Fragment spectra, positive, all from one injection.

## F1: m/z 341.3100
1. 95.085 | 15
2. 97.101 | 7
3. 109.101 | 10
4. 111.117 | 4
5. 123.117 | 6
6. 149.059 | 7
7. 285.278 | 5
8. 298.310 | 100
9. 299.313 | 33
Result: Fragments with one fitting formula: 123.117 C9H15+, 109.101 C8H13+, 97.101 C7H13+, 95.085 C7H11+. Retention time: 1254 s.

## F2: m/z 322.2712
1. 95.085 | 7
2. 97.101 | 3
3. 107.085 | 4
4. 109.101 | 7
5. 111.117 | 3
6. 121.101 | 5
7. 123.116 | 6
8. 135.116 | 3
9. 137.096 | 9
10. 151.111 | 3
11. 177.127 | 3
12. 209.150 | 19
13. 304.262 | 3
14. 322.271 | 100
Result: Best ion formula, uncertain: C18H37NNaO2+. Another ion of the same compound would help confirm this. Confidence 0.55. Retention time: 1220 s.
Peaks:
  322.271 = C18H37NNaO2+ (precursor)
  304.262 = C18H35NNaO+ (loss of H2O)
  209.150 = C11H22NaO2+
  151.111 = C10H15O+
  137.096 = C9H13O+
  135.116 = C10H15+
  123.116 = C9H15+
  121.101 = C9H13+
  111.117 = C8H15+
  109.101 = C8H13+
  107.085 = C8H11+
  97.101 = C7H13+
  95.085 = C7H11+

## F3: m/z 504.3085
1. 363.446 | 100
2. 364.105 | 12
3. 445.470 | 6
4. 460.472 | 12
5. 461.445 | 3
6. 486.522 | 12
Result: Ion formula C25H47NO7P+; adduct and structure open. This scan alone may not settle the call. Much of the strong signal is not assigned to this ion. Retention time: 1237 s.

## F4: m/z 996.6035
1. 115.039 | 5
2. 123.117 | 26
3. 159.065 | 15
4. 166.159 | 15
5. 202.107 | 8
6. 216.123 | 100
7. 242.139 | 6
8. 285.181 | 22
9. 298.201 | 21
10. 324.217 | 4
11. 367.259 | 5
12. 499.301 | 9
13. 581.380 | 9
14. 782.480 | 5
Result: Fragments with one fitting formula: 166.159 C11H20N+, 123.117 C9H15+, 115.039 C5H7O3+. Retention time: 1292 s.

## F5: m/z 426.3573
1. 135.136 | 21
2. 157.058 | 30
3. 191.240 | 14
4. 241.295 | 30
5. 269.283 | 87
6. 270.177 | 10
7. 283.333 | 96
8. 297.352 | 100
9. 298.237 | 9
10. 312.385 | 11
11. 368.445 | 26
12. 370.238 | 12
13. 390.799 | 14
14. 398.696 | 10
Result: Best ion formula, uncertain: C25H48NO4+. Retention time: 1244 s.

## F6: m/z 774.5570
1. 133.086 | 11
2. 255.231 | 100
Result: Tentatively CCCCCCCCCCCCCC(=O)OCCOCCOCCOCCOCCOCCOCCOCCOCCOCCOCCOCCO or a related isomer (C38H76O14, [M+NH4]+). Confidence 0.51. Retention time: 1180 s.
Ranked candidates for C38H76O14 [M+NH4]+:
  CCCCCCCCCCCCCC(=O)OCCOCCOCCOCCOCCOCCOCCOCCOCCOCCOCCOCCO 0.51
  none of these 0.49
Peaks:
  255.231 = C16H31O2+
  133.086 = C6H13O3+

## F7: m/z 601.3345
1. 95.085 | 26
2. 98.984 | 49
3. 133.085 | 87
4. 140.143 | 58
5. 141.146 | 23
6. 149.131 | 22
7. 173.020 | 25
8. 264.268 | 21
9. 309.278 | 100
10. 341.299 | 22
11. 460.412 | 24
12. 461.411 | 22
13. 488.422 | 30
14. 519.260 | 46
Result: Fragments with one fitting formula: 140.143 C9H18N+, 95.085 C7H11+. Retention time: 1235 s.

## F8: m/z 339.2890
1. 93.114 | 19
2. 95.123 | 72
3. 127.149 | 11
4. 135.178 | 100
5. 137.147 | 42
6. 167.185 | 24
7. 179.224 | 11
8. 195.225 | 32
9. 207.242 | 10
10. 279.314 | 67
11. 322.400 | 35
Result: Ion formula C21H39O3+; adduct and structure open. This scan alone may not settle the call. Much of the strong signal is not assigned to this ion. Retention time: 1237 s.

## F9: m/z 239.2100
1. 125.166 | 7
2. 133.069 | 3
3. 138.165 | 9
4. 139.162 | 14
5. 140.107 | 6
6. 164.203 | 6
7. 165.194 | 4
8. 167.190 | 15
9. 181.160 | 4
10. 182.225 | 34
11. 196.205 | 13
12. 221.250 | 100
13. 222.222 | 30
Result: Ion formula C14H27N2O+; adduct and structure open. This scan alone may not settle the call. Much of the strong signal is not assigned to this ion. Retention time: 1212 s.

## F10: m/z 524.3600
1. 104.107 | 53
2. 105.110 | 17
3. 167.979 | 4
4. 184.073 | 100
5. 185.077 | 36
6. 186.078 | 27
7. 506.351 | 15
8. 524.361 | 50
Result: Best ion formula, uncertain: C26H53NO7P+. What was isolated is the M+2 isotope of that ion. Confidence 0.78. Retention time: 1264 s.

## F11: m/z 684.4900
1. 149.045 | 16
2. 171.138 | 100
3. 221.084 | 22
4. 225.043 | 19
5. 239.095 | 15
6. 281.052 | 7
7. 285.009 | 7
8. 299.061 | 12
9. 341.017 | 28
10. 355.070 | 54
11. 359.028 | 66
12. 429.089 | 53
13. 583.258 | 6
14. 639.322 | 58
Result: Likely siloxane background ion. Confidence 0.95. Retention time: 1169 s.

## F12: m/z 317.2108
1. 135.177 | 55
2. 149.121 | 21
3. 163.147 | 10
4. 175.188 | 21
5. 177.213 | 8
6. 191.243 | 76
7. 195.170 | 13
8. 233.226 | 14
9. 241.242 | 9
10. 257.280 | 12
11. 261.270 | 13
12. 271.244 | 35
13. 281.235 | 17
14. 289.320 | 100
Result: Best ion formula, uncertain: C20H29O3+. Much of the strong signal is not assigned to this ion. Retention time: 1250 s.

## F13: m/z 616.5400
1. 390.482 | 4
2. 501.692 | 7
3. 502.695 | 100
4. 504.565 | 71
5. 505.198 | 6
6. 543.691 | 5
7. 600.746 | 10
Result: Likely inorganic or metal-containing ion. This scan alone may not settle the call. Confidence 0.78. Retention time: 1253 s.

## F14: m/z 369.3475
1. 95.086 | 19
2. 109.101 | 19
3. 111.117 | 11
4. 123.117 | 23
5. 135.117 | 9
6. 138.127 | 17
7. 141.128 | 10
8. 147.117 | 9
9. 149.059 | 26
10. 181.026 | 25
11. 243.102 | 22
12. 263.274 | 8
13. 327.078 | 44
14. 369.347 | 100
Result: Best ion formula, uncertain: C22H45N2O2+. Another ion of the same compound would help confirm this. Retention time: 1170 s.

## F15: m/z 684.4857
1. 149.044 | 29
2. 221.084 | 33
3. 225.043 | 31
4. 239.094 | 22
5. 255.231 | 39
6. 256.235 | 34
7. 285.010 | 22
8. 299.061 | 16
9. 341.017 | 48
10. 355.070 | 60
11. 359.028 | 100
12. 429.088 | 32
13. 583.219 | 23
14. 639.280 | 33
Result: Likely siloxane background ion. Confidence 0.95. Retention time: 1232 s.

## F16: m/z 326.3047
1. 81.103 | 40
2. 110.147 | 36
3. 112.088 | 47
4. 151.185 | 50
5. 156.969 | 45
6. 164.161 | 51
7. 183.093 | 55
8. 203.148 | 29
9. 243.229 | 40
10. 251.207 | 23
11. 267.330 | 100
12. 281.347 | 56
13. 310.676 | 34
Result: Ion formula C20H40NO2+; adduct and structure open. Much of the strong signal is not assigned to this ion. Retention time: 1277 s.

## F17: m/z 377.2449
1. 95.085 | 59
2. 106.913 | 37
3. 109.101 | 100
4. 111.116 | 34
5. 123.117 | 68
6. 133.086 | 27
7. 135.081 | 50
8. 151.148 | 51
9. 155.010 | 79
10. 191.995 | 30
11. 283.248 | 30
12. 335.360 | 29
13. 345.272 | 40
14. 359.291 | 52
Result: Best ion formula, uncertain: C21H38KO3+. Another ion of the same compound would help confirm this. Confidence 0.76. Retention time: 1252 s.
Peaks:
  155.010 = C5H8KO3+
  151.148 = C11H19+
  135.081 = C9H11O+
  123.117 = C9H15+
  109.101 = C8H13+
  95.085 = C7H11+

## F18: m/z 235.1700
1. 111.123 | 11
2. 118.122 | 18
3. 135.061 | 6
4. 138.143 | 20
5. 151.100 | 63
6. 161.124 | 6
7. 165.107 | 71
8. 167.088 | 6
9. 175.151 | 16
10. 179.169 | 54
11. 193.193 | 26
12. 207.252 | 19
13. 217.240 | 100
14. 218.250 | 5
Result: Ion formula C15H23O2+; adduct and structure open. This scan alone may not settle the call. Much of the strong signal is not assigned to this ion. Retention time: 1184 s.

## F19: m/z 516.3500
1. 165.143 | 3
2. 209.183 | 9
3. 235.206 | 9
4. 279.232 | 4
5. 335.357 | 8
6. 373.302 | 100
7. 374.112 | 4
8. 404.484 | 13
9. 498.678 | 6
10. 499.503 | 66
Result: Ion formula C27H50NO8+; adduct and structure open. This scan alone may not settle the call. Retention time: 1200 s.

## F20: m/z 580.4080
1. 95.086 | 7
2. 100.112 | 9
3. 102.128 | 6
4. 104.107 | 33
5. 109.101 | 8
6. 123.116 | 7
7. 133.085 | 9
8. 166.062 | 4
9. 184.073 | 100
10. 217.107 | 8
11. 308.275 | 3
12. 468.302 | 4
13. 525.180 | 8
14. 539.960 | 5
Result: Fragments with one fitting formula: 123.116 C9H15+, 109.101 C8H13+, 104.107 C5H14NO+, 102.128 C6H16N+, 100.112 C6H14N+, 95.086 C7H11+. Retention time: 1203 s.

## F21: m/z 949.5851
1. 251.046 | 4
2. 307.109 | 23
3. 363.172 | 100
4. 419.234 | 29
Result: Best ion formula, uncertain: C56H87O8P2+. Confidence 0.76. Retention time: 1225 s.
Ranked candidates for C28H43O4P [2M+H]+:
  bis(2,4-ditert-butylphenyl) hydrogen phosphate, CC(C)(C)c1ccc(OP(=O)(O)Oc2ccc(C(C)(C)C)cc2C(C)(C)C)c(C(C)(C)C)c1 0.30
  bis(2,6-ditert-butylphenyl) hydrogen phosphate, CC(C)(C)c1cccc(C(C)(C)C)c1OP(=O)(O)Oc1c(C(C)(C)C)cccc1C(C)(C)C 0.06
  bis(2,3-ditert-butylphenyl) hydrogen phosphate, CC(C)(C)c1cccc(OP(=O)(O)Oc2cccc(C(C)(C)C)c2C(C)(C)C)c1C(C)(C)C 0.03
  none of these 0.61
Peaks:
  363.172 = C20H28O4P+
  307.109 = C16H20O4P+
  251.046 = C12H12O4P+

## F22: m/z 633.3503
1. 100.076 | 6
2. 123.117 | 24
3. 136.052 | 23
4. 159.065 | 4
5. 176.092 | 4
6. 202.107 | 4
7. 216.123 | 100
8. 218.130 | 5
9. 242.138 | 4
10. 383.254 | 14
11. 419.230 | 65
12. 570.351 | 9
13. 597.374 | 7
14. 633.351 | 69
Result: Fragments with one fitting formula: 123.117 C9H15+, 100.076 C5H10NO+. Retention time: 1242 s.

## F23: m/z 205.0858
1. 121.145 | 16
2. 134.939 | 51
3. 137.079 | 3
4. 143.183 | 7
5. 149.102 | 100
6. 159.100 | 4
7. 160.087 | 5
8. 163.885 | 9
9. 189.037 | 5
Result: Ion formula C12H13O3+; adduct and structure open. This scan alone may not settle the call. Much of the strong signal is not assigned to this ion. Retention time: 1186 s.

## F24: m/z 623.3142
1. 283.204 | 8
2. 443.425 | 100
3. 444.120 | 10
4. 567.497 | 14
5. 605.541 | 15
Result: Ion formula C27H53NaO12P+; adduct and structure open. This scan alone may not settle the call. Much of the strong signal is not assigned to this ion. Retention time: 1254 s.

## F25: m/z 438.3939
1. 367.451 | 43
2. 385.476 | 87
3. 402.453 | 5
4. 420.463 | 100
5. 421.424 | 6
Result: Ion formula C27H52NO3+; adduct and structure open. This scan alone may not settle the call. Much of the strong signal is not assigned to this ion. Retention time: 1258 s.

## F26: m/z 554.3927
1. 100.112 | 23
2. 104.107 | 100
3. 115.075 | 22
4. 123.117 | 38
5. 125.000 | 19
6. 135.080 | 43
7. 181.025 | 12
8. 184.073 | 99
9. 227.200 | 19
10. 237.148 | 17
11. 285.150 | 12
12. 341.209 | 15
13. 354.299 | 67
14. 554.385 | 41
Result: Fragments with one fitting formula: 123.117 C9H15+, 104.107 C5H14NO+, 100.112 C6H14N+. Retention time: 1193 s.

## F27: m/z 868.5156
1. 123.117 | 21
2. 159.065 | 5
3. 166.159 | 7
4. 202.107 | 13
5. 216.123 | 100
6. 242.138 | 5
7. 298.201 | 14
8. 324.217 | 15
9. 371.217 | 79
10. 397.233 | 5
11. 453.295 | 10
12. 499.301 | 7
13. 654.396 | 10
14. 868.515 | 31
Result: Fragments with one fitting formula: 166.159 C11H20N+, 123.117 C9H15+. Retention time: 1282 s.

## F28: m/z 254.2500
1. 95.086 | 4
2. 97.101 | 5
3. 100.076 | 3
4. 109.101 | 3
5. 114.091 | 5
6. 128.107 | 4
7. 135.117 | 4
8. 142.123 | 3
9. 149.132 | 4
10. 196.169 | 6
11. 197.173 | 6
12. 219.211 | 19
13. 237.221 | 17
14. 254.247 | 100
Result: Tentatively the lipid FA 16:1 amide (C16H31NO, [M+H]+). Confidence 0.54. Retention time: 1267 s.
Peaks:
  254.247 = C16H32NO+ (precursor)
  237.221 = C16H29O+ (loss of NH3)
  219.211 = C16H27+ (loss of H2O + NH3)
  196.169 = C12H22NO+ (loss of C4H10)
  142.123 = C8H16NO+
  135.117 = C10H15+
  128.107 = C7H14NO+
  114.091 = C6H12NO+
  109.101 = C8H13+
  100.076 = C5H10NO+
  97.101 = C7H13+
  95.086 = C7H11+

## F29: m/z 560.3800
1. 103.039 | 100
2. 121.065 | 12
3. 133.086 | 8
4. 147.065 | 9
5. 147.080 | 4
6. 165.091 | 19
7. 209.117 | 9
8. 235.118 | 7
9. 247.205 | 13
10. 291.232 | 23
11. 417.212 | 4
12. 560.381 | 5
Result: Tentatively CCCCCCCCCc1ccc(OCCOCCOCCOCCOCCOCCOCC(=O)O)cc1 or a related isomer (C29H50O9, [M+NH4]+). Confidence 0.50. Retention time: 1175 s.
Ranked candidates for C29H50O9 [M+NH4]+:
  CCCCCCCCCc1ccc(OCCOCCOCCOCCOCCOCCOCC(=O)O)cc1 0.20
  CCC(C)CCC(CC)c1ccc(OCCOCCOCCOCCOCCOCCOCC(=O)O)cc1 0.06
  none of these 0.74
Peaks:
  560.381 = C29H54NO9+ (precursor)
  417.212 = C20H33O9+
  291.232 = C19H31O2+
  247.205 = C17H27O+
  235.118 = C10H19O6+
  209.117 = C12H17O3+
  165.091 = C10H13O2+
  147.065 = C6H11O4+
  133.086 = C6H13O3+
  121.065 = C8H9O+
  103.039 = C4H7O3+

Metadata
Species: Homo sapiens
Mass spectrometer: LTQ Orbitrap Velos
Study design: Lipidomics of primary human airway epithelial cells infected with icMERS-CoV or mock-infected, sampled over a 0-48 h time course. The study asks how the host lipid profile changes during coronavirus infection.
Method: lipidomics LC-MS/MS positive mode, HSS T3 column, LTQ Orbitrap Velos
Treatment: icMERS-CoV infection
Time: 48 h
Material: primary human airway epithelial cells
Title: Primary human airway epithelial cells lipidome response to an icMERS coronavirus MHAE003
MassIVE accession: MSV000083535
